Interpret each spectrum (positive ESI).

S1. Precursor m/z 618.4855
72.8792 (rel. int. 5), 88.0762 (rel. int. 17) C4H10NO+, 184.0739 (rel. int. 4), 264.2690 (rel. int. 100) C18H34N+,
410.8310 (rel. int. 4), 502.4998 (rel. int. 35), 520.5129 (rel. int. 30), 542.8011 (rel. int. 4),
572.3064 (rel. int. 7), 600.4767 (rel. int. 36) C34H67NO5P+ loss of H2O
Assignment: Likely the lipid CerP 34:1;O2 (C34H68NO6P, [M+H]+). (p = 0.79). Eluted at 21.9 min.

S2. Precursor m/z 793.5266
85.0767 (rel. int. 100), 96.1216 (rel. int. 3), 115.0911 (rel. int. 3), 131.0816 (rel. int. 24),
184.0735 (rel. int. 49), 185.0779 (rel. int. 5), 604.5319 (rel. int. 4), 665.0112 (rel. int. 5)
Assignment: Small ions: 131.0816 C5H11N2O2+, 85.0767 C4H9N2+. Eluted at 21.0 min.

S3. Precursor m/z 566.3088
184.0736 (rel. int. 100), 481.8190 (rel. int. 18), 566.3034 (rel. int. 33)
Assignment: Candidate ion formulas, none certain: C31H45NNaO7+ 0.18. Eluted at 20.5 min.

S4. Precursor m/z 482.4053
89.0603 (rel. int. 24), 133.0862 (rel. int. 29), 177.1125 (rel. int. 17), 184.0731 (rel. int. 3),
283.1753 (rel. int. 100) C12H27O7+
Assignment: C25H56NO7+; most likely C25H52O7 as [M+NH4]+. No structure assigned. (p = 0.86). Eluted at 20.6 min.
Ranked candidates for C25H52O7 [M+NH4]+: CCCCCCCCCCCCCOCCOCCOCCOCCOCCOCCO, p=15% | CCCCCCCCCCCC(C)OCCOCCOCCOCCOCCOCCO (in silico), p=8% | other, p=77%

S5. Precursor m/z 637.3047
71.1022 (rel. int. 13), 184.0736 (rel. int. 6), 525.1815 (rel. int. 12) C25H35O8P2+, 581.2429 (rel. int. 100) C29H43O8P2+ loss of C4H8,
637.3051 (rel. int. 70) C33H51O8P2+ (precursor)
Assignment: Best ion formula, uncertain: C33H51O8P2+. Another ion of the same compound would help confirm this. (p = 0.60). Eluted at 20.5 min.

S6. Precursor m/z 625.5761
267.2689 (rel. int. 5) C18H35O+, 341.3054 (rel. int. 61) C21H41O3+, 607.5665 (rel. int. 100) C39H75O4+ loss of H2O
Assignment: Best ion formula, uncertain: C39H77O5+. Eluted at 20.9 min.

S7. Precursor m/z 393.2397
66.9015 (rel. int. 6), 81.0703 (rel. int. 6) C6H9+, 83.0863 (rel. int. 7) C6H11+, 85.1018 (rel. int. 8) C6H13+,
91.9634 (rel. int. 7), 123.1169 (rel. int. 6) C9H15+, 155.0103 (rel. int. 100) C3H8O5P+, 227.2283 (rel. int. 6),
239.2378 (rel. int. 15) C16H31O+, 249.7517 (rel. int. 10)
Assignment: Best ion formula, uncertain: C19H38O6P+. (p = 0.55). Eluted at 20.7 min.
Ranked candidates for C19H37O6P [M+H]+: CPA(16:0/0:0), CCCCCCCCCCCCCCCC(=O)OCC1COP(=O)(O)O1, p=30% | other, p=70%

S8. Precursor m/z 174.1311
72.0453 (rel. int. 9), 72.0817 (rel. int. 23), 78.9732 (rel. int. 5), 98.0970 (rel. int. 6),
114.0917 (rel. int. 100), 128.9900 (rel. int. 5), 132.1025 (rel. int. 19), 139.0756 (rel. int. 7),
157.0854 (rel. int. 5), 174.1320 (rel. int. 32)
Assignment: Small ions: 98.0970 C6H12N+. Eluted at 20.6 min.

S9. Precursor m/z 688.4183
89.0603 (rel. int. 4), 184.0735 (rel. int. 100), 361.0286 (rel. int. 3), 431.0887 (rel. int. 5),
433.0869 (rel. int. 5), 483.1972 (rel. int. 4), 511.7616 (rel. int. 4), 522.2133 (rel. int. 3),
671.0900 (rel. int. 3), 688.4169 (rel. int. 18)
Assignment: A weak lead: PS 29:3, C35H62NO10P, [M+H]+. (p = 0.51). Eluted at 20.6 min.

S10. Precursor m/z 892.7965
183.1387 (rel. int. 16) C11H19O2+, 184.0737 (rel. int. 27), 251.2381 (rel. int. 5) C17H31O+, 279.2331 (rel. int. 11) C18H31O2+,
313.2750 (rel. int. 4), 355.0696 (rel. int. 14), 579.5363 (rel. int. 43) C37H71O4+, 591.4986 (rel. int. 94) C37H67O5+,
619.4345 (rel. int. 5), 619.5303 (rel. int. 100) C39H71O5+
Assignment: C55H106NO7+; most likely C55H102O7 as [M+NH4]+. No structure assigned. (p = 0.74). Eluted at 22.0 min.

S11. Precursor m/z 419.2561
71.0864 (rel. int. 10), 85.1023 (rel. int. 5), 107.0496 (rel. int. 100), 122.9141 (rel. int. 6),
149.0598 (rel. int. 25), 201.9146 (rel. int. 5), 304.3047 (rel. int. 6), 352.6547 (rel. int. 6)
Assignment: Small ions: 107.0496 C7H7O+. Candidate ion formulas, none certain: C21H40O6P+ 0.34. Eluted at 21.8 min.

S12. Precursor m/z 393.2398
102.0139 (rel. int. 5), 109.1013 (rel. int. 8) C8H13+, 123.1180 (rel. int. 5) C9H15+, 155.0104 (rel. int. 100) C3H8O5P+,
188.0843 (rel. int. 5), 195.8999 (rel. int. 5), 224.8360 (rel. int. 6), 239.2366 (rel. int. 11) C16H31O+,
374.1457 (rel. int. 7)
Assignment: Best ion formula, uncertain: C19H38O6P+. (p = 0.76). Eluted at 21.3 min.
Ranked candidates for C19H37O6P [M+H]+: CPA(16:0/0:0), CCCCCCCCCCCCCCCC(=O)OCC1COP(=O)(O)O1, p=43% | other, p=57%

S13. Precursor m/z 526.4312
89.0604 (rel. int. 27), 133.0863 (rel. int. 51), 177.1126 (rel. int. 20), 184.0735 (rel. int. 9),
221.1388 (rel. int. 4), 239.1496 (rel. int. 4) C10H23O6+, 327.2016 (rel. int. 100) C14H31O8+, 456.2957 (rel. int. 3),
509.4032 (rel. int. 3)
Assignment: C27H60NO8+; most likely C27H56O8 as [M+NH4]+. No structure assigned. Class: Organooxygen compounds. (p = 0.90). Eluted at 20.2 min.

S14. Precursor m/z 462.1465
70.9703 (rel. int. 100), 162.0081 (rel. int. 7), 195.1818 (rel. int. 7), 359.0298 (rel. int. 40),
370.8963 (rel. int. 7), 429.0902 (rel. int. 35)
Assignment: Likely siloxane background ion. A better scan would help confirm this. (p = 0.93). Eluted at 22.2 min.

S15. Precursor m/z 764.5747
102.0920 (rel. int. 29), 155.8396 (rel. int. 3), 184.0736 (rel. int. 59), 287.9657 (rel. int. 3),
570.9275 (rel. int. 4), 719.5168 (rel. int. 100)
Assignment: Losses from the precursor: C2H7N to 719.5168. Small ions: 102.0920 C5H12NO+. Eluted at 20.7 min.

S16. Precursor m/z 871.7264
184.0736 (rel. int. 71), 264.2691 (rel. int. 7) C18H34N+, 474.4658 (rel. int. 13), 492.4773 (rel. int. 100) C32H62NO2+,
572.4426 (rel. int. 9)
Assignment: C50H100N2O7P+; most likely C50H96NO7P as [M+NH4]+. No structure assigned. (p = 0.73). Eluted at 20.4 min.

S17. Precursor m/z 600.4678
89.0606 (rel. int. 22) C4H9O2+, 133.0859 (rel. int. 34) C6H13O3+, 177.1131 (rel. int. 20) C8H17O4+, 264.2684 (rel. int. 100) C18H34N+,
322.7603 (rel. int. 6), 383.3157 (rel. int. 10), 415.2539 (rel. int. 46) C18H39O10+, 471.5153 (rel. int. 5),
502.4975 (rel. int. 24), 600.4731 (rel. int. 24) C30H66NO10+ (precursor)
Assignment: Best ion formula, uncertain: C30H66NO10+. Class: Organooxygen compounds. (p = 0.88). Eluted at 21.8 min.

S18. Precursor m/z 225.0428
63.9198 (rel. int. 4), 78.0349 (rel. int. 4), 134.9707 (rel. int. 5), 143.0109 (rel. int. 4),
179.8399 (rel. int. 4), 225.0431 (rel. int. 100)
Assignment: Likely inorganic or metal-containing ion. (p = 0.65). Eluted at 21.6 min.

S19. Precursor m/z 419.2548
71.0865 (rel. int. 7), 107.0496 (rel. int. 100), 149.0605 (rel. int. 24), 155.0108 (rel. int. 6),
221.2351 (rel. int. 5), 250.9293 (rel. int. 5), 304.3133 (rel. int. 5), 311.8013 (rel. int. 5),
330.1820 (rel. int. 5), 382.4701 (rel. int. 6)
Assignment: Small ions: 107.0496 C7H7O+. Candidate ion formulas, none certain: C21H40O6P+ 0.10; C23H35N2O5+ 0.08. Eluted at 20.7 min.

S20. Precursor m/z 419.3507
70.9618 (rel. int. 66), 70.9658 (rel. int. 12), 71.0861 (rel. int. 6) C5H11+, 91.9439 (rel. int. 4),
107.0496 (rel. int. 100) C7H7O+, 129.8884 (rel. int. 4), 149.0601 (rel. int. 27) C9H9O2+, 179.9393 (rel. int. 5),
375.8530 (rel. int. 6)
Assignment: Best ion formula, uncertain: C27H47O3+. A better scan would help confirm this. (p = 0.78). Eluted at 20.7 min.
Ranked candidates for C27H46O3 [M+H]+: octadecyl 3-(4-hydroxyphenyl)propanoate, CCCCCCCCCCCCCCCCCCOC(=O)CCc1ccc(O)cc1, p=18% | 3-(4-hydroxyphenyl)propyl octadecanoate, CCCCCCCCCCCCCCCCCC(=O)OCCCc1ccc(O)cc1, p=6% | 21-(4-hydroxyphenyl)henicosanoic acid, O=C(O)CCCCCCCCCCCCCCCCCCCCc1ccc(O)cc1, p=6% | nonadecyl 2-(4-hydroxyphenyl)acetate, CCCCCCCCCCCCCCCCCCCOC(=O)Cc1ccc(O)cc1, p=3% | other, p=67%

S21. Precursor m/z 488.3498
264.2687 (rel. int. 100) C18H34N+, 390.3728 (rel. int. 26) C26H48NO+ loss of H3PO4, 488.3520 (rel. int. 22) C26H51NO5P+ (precursor)
Assignment: Likely the lipid CerP 26:1;O2 (C26H52NO6P, [M+H-H2O]+). (p = 0.81). Eluted at 22.3 min.

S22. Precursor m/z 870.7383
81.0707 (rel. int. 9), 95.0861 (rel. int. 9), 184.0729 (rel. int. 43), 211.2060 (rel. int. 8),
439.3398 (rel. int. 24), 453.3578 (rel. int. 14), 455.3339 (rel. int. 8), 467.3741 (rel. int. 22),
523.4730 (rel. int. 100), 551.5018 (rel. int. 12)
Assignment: Small ions: 95.0861 C7H11+. Eluted at 22.0 min.

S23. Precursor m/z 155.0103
57.0345 (rel. int. 7) C3H5O+ loss of H3PO4, 67.0550 (rel. int. 5), 71.0012 (rel. int. 25), 71.0055 (rel. int. 14),
97.0765 (rel. int. 5), 98.9847 (rel. int. 100) H4O4P+ loss of C3H4O, 109.1020 (rel. int. 7), 137.0969 (rel. int. 5),
137.1073 (rel. int. 8), 155.0107 (rel. int. 25) C3H8O5P+ (precursor)
Assignment: Ion formula C3H8O5P+; adduct and structure open. A better scan would help confirm this. (p = 0.97). Eluted at 22.0 min.
Ranked candidates: Glycerol 3-phosphate, O=P(O)(O)OCC(O)CO as [M+H-H2O]+, p=28% | hydroxyacetone phosphate, CC(=O)COP(=O)(O)O as [M+H]+, p=4% | other, p=68%

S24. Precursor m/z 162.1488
60.0692 (rel. int. 6), 70.9601 (rel. int. 100), 78.0192 (rel. int. 10), 86.0974 (rel. int. 10) C5H12N+ loss of C3H8O2,
102.0918 (rel. int. 9) C5H12NO+ loss of C3H8O, 126.1287 (rel. int. 11) C8H16N+ loss of 2 H2O, 127.1123 (rel. int. 11) C8H15O+ loss of H2O + NH3, 144.1383 (rel. int. 88) C8H18NO+ loss of H2O,
162.1490 (rel. int. 83) C8H20NO2+ (precursor)
Assignment: C8H20NO2+; most likely C8H19NO2 as [M+H]+. No structure assigned. (p = 0.92). Eluted at 22.1 min.

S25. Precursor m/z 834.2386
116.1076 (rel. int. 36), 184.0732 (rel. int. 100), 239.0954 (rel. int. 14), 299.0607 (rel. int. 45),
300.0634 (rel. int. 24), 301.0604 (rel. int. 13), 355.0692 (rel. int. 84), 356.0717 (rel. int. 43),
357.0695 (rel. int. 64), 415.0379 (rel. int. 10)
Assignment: Likely siloxane background ion. (p = 0.95). Eluted at 21.0 min.

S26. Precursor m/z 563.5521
237.1129 (rel. int. 4), 264.2693 (rel. int. 16) C18H34N+, 280.2637 (rel. int. 100) C18H34NO+, 518.4937 (rel. int. 33) C34H64NO2+ loss of C2H7N
Assignment: Best ion formula, uncertain: C36H71N2O2+. (p = 0.53). Eluted at 20.2 min.

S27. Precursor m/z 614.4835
70.9873 (rel. int. 100), 89.0604 (rel. int. 39) C4H9O2+, 133.0861 (rel. int. 68) C6H13O3+, 177.1130 (rel. int. 36) C8H17O4+,
221.1385 (rel. int. 8) C10H21O5+, 301.0611 (rel. int. 9), 357.0692 (rel. int. 15), 415.2542 (rel. int. 79) C18H39O10+,
430.3719 (rel. int. 10), 431.1889 (rel. int. 10)
Assignment: C31H68NO10+; most likely C31H64O10 as [M+NH4]+. No structure assigned. (p = 0.71). Eluted at 22.1 min.
Ranked candidates for C31H64O10 [M+NH4]+: CCCCCCCCCCCCCOCCOCCOCCOCCOCCOCCOCCOCCOCCO, p=12% | other, p=88%

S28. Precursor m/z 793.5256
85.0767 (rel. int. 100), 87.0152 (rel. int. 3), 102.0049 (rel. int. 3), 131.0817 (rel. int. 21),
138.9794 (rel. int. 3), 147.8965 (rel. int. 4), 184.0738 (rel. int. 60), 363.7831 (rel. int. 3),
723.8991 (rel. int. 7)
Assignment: Small ions: 131.0817 C5H11N2O2+, 85.0767 C4H9N2+. Eluted at 20.4 min.

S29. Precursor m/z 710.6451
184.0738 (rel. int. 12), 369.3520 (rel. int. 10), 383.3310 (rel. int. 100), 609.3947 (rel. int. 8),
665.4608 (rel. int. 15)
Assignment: Candidate ion formulas, none certain: C47H84NO3+ 0.72. If C47H84NO3+: main product ions: 383.3310 C27H43O+, 369.3520 C27H45+. Eluted at 21.4 min.

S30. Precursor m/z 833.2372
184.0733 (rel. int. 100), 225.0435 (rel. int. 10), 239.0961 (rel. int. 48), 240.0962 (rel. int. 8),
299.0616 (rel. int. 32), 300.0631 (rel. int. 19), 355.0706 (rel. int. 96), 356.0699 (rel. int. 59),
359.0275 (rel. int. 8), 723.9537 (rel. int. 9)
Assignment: Likely siloxane background ion. (p = 0.95). Eluted at 20.9 min.

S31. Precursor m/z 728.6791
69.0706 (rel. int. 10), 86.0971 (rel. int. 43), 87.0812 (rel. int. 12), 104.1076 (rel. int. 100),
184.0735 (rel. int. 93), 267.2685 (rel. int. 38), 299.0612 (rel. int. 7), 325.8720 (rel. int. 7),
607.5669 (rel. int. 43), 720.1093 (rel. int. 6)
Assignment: Small ions: 104.1076 C5H14NO+, 87.0812 C5H11O+, 86.0971 C5H12N+, 69.0706 C5H9+. Eluted at 20.9 min.

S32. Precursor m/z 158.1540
57.0707 (rel. int. 2) C4H9+, 68.9915 (rel. int. 1), 71.0079 (rel. int. 13), 72.0815 (rel. int. 1) C4H10N+ loss of C5H10O,
87.0562 (rel. int. 2), 95.0858 (rel. int. 1) C7H11+ loss of C2H9NO, 102.0918 (rel. int. 20) C5H12NO+ loss of C4H8, 116.0702 (rel. int. 1),
141.0911 (rel. int. 1), 158.1542 (rel. int. 100) C9H20NO+ (precursor)
Assignment: C9H20NO+; most likely C9H19NO as [M+H]+. No structure assigned. (p = 0.87). Eluted at 20.2 min.
Ranked candidates for C9H19NO [M+H]+: N,N-dibutylformamide, CCCCN(C=O)CCCC, p=44% | N-tert-butyl-2,2-dimethylpropanamide, CC(C)(C)NC(=O)C(C)(C)C, p=8% | other, p=48%

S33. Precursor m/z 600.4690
89.0605 (rel. int. 22) C4H9O2+, 133.0863 (rel. int. 22) C6H13O3+, 177.1124 (rel. int. 18) C8H17O4+, 184.0737 (rel. int. 5),
264.2687 (rel. int. 100) C18H34N+, 383.3125 (rel. int. 5), 415.2548 (rel. int. 17) C18H39O10+, 439.3838 (rel. int. 5),
502.4986 (rel. int. 21), 600.4747 (rel. int. 21) C30H66NO10+ (precursor)
Assignment: Best ion formula, uncertain: C30H66NO10+. Class: Organooxygen compounds. (p = 0.88). Eluted at 21.0 min.

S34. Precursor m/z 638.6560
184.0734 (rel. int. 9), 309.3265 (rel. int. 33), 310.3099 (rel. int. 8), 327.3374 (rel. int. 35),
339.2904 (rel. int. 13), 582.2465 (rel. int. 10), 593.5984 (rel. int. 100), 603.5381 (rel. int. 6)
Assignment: Losses from the precursor: C2H7N to 593.5984. Candidate ion formulas, none certain: C40H84N3O2+ 0.35. Eluted at 20.3 min.

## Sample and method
MS platform: Q Exactive
Study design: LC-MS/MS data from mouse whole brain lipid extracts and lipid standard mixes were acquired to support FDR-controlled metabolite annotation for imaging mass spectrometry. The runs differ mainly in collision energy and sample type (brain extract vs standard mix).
Method: reverse phase LC, Q Exactive, positive mode
Material: lipid standard mix
Run type: standard
Data set: MetaboLights MTBLS378 - GNPS FDR-controlled metabolite annotation for high-resolution imaging mass spectrometry imaging MS (LC-MS assay)
Repository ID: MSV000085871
